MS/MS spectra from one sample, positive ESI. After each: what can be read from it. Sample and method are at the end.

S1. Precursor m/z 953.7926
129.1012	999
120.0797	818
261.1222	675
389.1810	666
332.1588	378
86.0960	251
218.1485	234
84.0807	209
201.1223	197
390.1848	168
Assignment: Fragments with one fitting formula: 86.0960 C5H12N+, 84.0807 C5H10N+. No confident formula. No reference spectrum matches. RT 5.5 min.

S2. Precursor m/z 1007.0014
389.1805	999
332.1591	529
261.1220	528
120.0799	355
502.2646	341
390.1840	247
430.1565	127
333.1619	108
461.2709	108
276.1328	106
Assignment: No confident formula. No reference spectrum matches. RT 5.5 min.

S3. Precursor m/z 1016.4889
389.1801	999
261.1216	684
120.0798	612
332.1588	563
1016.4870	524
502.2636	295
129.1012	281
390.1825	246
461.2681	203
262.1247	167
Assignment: No confident formula. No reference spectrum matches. RT 5.5 min.

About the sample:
Source given for the study: food metagenome
Acquired on: maXis
Setting: food
Extract: ethanol
Method: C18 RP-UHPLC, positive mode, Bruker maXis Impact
Food type: Catfish_cooked_NS_as_to_cooking_method
Material: african catfish
Data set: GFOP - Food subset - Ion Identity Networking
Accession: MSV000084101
